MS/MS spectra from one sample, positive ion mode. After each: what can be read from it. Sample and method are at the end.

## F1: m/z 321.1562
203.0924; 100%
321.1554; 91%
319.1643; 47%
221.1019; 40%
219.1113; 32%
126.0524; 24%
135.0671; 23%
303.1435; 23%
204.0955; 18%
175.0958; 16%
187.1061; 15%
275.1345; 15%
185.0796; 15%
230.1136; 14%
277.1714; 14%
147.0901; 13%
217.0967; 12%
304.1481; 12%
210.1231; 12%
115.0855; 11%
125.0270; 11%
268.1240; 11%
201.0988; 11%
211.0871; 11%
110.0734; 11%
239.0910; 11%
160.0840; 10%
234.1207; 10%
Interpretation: By mass alone: 147.0901 C9H11N2+, 115.0855 C5H11N2O+. No formula scored well. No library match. Observed at 169 s.

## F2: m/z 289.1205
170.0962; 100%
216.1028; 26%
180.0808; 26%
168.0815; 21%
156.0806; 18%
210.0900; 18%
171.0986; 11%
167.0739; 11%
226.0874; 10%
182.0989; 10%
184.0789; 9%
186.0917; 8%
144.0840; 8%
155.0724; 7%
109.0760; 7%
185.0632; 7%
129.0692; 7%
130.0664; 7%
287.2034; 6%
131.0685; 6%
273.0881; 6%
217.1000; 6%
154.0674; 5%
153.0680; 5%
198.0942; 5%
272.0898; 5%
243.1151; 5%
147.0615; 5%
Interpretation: By mass alone: 170.0962 C12H12N+, 156.0806 C11H10N+, 109.0760 C6H9N2+. No formula scored well. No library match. Observed at 174 s.

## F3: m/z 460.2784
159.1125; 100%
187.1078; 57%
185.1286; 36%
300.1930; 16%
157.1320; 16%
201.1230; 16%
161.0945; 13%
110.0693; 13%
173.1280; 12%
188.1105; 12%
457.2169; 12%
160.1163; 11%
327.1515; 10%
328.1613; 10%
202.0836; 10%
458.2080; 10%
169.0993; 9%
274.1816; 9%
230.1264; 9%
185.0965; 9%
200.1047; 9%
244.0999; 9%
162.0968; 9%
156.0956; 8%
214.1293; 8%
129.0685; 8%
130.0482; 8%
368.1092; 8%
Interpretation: By mass alone: 129.0685 C10H9+. No formula scored well. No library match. Observed at 161 s.

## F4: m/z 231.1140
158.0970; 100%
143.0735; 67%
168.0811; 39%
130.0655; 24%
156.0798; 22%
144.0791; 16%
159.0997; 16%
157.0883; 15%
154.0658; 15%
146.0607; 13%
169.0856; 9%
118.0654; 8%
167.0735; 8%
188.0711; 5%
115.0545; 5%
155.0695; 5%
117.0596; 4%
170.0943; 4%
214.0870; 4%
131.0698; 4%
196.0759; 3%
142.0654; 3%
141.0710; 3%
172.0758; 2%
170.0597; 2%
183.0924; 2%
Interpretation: By mass alone: 118.0654 C8H8N+. No formula scored well. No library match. Observed at 170 s.

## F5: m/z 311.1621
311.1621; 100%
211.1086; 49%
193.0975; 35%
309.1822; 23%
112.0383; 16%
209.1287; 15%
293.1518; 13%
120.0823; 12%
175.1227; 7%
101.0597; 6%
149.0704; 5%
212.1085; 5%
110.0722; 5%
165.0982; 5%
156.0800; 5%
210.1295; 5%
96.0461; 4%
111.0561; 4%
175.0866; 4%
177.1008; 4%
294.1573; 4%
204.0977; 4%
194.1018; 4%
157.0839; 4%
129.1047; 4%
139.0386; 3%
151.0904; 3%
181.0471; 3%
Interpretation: Precursor loses H2O to 293.1518. By mass alone: 139.0386 C7H7O3+, 101.0597 C5H9O2+. No formula scored well. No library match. Observed at 179 s.

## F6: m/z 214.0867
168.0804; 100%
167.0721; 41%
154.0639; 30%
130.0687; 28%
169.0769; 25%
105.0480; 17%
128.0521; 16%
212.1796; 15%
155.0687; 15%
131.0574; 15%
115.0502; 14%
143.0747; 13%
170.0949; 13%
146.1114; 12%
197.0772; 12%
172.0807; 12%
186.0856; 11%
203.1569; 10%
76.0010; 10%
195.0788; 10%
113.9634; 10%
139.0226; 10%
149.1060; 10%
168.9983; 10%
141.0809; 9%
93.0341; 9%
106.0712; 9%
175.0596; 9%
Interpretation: Precursor loses CH2O2 to 168.0804. By mass alone: 149.1060 C9H13N2+. No formula scored well. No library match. Observed at 163 s.

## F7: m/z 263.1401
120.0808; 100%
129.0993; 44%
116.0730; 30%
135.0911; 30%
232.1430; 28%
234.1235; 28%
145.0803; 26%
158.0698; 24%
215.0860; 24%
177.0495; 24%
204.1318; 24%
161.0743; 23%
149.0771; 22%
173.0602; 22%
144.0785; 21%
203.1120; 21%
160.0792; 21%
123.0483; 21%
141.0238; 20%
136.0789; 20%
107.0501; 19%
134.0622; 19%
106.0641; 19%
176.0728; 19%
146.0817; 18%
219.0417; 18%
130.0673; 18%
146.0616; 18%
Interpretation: Best ion formula, uncertain: C11H23N2O3S+. This spectrum alone may not be enough to confirm it. Observed at 176 s.

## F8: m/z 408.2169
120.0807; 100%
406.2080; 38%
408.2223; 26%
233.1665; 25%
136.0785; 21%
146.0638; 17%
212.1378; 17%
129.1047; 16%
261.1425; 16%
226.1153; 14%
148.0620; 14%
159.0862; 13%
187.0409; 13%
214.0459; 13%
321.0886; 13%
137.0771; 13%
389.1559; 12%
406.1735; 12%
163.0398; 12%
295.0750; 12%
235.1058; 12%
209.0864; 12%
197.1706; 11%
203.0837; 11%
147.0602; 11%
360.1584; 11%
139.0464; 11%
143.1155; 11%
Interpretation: By mass alone: 120.0807 C8H10N+. Possible markers: 120.0807 (phenylalanine immonium). No formula scored well. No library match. Observed at 182 s.

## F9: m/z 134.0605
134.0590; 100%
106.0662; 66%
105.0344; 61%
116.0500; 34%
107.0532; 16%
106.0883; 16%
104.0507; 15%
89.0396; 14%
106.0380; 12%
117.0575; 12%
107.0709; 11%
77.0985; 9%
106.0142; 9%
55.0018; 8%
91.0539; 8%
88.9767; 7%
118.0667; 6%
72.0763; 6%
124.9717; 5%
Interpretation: Precursor loses H2O to 116.0500, CO to 106.0662, CH2O to 104.0507, CH3NO to 89.0396. By mass alone: 91.0539 C7H7+. No formula scored well. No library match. Observed at 179 s.

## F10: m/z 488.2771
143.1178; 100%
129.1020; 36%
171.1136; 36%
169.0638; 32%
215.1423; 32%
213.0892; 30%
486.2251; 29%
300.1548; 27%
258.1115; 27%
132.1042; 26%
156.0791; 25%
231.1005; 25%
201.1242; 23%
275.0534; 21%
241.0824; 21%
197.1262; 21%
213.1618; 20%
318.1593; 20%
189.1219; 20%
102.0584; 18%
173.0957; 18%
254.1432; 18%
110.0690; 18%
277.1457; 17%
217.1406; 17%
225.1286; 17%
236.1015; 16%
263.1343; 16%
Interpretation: By mass alone: 143.1178 C7H15N2O+, 129.1020 C6H13N2O+. No formula scored well. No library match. Observed at 181 s.

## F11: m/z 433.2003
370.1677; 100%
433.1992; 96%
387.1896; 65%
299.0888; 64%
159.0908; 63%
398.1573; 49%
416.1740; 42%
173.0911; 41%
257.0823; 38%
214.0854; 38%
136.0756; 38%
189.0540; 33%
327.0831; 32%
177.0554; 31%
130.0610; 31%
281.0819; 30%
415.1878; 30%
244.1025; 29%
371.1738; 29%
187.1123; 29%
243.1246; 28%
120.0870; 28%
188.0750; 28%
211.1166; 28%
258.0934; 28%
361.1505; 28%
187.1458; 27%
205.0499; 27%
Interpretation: Precursor loses NH3 to 416.1740, H2O to 415.1878. By mass alone: 136.0756 C8H10NO+. Possible markers: 136.0756 (tyrosine immonium). No formula scored well. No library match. Observed at 171 s.

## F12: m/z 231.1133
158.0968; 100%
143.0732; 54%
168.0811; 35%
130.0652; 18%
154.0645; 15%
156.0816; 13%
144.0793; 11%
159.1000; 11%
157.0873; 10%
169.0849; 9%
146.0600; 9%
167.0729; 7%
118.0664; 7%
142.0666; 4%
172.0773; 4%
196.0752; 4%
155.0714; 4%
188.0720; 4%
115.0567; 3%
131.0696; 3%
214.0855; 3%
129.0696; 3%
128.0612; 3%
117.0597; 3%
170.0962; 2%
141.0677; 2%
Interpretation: Precursor loses C2H5NO2 to 156.0816. Composition C13H15N2O2+; not identified further. Observed at 162 s.

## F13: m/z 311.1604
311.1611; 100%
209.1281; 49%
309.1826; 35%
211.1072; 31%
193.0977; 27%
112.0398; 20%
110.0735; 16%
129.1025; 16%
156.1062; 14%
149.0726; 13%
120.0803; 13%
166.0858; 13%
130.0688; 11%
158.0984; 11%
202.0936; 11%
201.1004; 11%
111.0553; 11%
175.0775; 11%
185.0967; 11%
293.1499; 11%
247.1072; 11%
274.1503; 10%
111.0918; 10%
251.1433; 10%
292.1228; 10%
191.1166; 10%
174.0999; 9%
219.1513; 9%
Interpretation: Precursor loses H2O to 293.1499. By mass alone: 129.1025 C6H13N2O+, 120.0803 C8H10N+, 111.0553 C5H7N2O+. Possible markers: 120.0803 (phenylalanine immonium). No formula scored well. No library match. Observed at 172 s.

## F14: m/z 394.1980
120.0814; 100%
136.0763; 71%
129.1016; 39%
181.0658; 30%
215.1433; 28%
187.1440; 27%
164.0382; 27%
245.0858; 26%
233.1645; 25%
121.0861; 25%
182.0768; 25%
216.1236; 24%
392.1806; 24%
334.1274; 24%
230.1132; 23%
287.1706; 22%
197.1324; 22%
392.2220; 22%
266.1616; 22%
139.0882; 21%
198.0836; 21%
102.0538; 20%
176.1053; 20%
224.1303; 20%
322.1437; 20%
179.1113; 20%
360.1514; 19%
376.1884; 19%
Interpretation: Precursor loses H2O to 376.1884. Best ion formula, uncertain: C19H28N3O6+. A better scan would help confirm this. Observed at 163 s.

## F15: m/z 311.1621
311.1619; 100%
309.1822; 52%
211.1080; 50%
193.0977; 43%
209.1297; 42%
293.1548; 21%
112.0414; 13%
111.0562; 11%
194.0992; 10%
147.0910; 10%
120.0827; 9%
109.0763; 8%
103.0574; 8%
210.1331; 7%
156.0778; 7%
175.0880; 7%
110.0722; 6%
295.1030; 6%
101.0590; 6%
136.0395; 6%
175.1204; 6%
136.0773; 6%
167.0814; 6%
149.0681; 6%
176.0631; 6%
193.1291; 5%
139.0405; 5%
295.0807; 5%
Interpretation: By mass alone: 109.0763 C6H9N2+. No formula scored well. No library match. Observed at 180 s.

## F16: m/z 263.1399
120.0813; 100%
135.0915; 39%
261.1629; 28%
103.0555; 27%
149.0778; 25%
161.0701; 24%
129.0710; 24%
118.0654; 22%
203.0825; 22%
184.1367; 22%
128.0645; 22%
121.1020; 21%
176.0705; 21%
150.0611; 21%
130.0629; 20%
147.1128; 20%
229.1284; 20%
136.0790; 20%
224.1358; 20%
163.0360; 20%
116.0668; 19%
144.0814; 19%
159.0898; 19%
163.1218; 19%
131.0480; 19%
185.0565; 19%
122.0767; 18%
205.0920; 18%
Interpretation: Best ion formula, uncertain: C11H23N2O3S+. This spectrum alone may not be enough to confirm it. Observed at 166 s.

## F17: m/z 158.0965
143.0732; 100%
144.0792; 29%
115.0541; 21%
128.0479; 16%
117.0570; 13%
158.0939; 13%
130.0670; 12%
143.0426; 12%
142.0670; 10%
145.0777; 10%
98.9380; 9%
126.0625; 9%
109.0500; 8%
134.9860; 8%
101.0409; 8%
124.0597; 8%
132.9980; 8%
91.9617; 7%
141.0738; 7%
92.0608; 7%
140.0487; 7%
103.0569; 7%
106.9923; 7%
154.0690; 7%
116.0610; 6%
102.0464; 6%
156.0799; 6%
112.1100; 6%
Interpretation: Best ion formula, uncertain: C11H12N+. A better scan would help confirm this. Observed at 163 s.

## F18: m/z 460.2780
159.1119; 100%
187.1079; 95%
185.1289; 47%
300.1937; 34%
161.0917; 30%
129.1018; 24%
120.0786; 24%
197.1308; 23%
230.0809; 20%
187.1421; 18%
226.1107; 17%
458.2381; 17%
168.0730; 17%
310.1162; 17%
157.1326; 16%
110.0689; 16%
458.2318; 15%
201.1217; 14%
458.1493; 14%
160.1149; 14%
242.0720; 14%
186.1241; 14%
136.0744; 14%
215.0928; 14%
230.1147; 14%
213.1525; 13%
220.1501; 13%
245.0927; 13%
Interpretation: By mass alone: 129.1018 C6H13N2O+. No formula scored well. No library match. Observed at 159 s.

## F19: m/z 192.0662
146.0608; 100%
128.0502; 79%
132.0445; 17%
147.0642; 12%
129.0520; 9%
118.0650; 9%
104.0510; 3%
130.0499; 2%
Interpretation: Precursor loses CH2O2 to 146.0608, C2H4O2 to 132.0445, CH2O2 + H2O to 128.0502. By mass alone: 118.0650 C8H8N+. No formula scored well. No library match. Observed at 177 s.

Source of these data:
Organism: Homo sapiens
Instrument: maXis
Study design: MS/MS data were collected from human stool samples in a time course study.
Method: maXis instrument, MS/MS
Material: stool
Study: Human Stool Study from Human Stool
